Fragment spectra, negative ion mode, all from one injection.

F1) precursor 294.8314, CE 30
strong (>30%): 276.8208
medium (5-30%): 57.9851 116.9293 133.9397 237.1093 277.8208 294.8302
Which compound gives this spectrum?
Reads as inorganic or metal-containing ion. Observed at 5.7 min.

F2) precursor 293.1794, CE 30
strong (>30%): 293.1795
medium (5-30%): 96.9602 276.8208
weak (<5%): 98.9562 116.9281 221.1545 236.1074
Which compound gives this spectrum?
Tentatively Myristyl sulfate, CCCCCCCCCCCCCCOS(=O)(=O)O or a related isomer (C14H30O4S, [M-H]-). This scan alone may not settle the call. Observed at 5.7 min.
Assigned peaks: 96.9602 HO4S- (loss of C14H28); 221.1545 C14H21O2- (loss of H8O2S); 293.1795 precursor
Structure candidates for C14H30O4S [M-H]-, most likely first: Myristyl sulfate, CCCCCCCCCCCCCCOS(=O)(=O)O (0.63); not listed (0.37)

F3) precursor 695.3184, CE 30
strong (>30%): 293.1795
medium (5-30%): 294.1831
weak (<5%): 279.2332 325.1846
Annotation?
Formula candidates: C28H55O17S- (94% of fragment height). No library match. Observed at 5.7 min.

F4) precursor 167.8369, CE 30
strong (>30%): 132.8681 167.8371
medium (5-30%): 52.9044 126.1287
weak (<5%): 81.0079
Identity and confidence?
Reads as inorganic or metal-containing ion. Observed at 5.7 min.

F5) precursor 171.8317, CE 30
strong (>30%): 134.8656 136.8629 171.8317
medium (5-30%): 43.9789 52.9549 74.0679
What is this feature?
Reads as inorganic or metal-containing ion. This scan alone may not settle the call. Observed at 5.7 min.

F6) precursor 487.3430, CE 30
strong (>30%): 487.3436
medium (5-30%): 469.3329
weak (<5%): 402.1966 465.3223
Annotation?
Ion C30H47O5-, likely [M-H]- of C30H48O5; structure open. Observed at 5.7 min.
Assigned peaks: 469.3329 C30H45O4- (loss of H2O); 487.3436 precursor
Structure candidates for C30H48O5 [M-H]-, most likely first: euscaphic acid, CC1CCC2(C(=O)O)CCC3(C)C(=CCC4C5(C)CC(O)C(O)C(C)(C)C5CCC43C)C2C1(C)O (0.37); not listed (0.63)

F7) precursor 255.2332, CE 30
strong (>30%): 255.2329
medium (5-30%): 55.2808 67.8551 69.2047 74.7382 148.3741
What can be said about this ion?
Ion formula C16H31O2-; adduct and structure open. This scan alone may not settle the call. The spectrum may be mixed. Observed at 5.8 min.

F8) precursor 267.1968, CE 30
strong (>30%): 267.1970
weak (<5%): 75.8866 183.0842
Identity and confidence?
Ion formula C16H27O3-; adduct and structure open. This scan alone may not settle the call. Observed at 5.8 min.

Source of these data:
Instrument: Thermo Orbitrap Exploris 120
Run details: method: negative ion mode; treatment: psychrophilic isolate inoculated, 6.5 C for 10 days; group: psychrophile; material: sterilized milk culture; strain: isolate D73; chromatography: Reversed phase; ACQUITY UPLC HSS T3 (150 x 2.1mm,1.8um)
Dataset: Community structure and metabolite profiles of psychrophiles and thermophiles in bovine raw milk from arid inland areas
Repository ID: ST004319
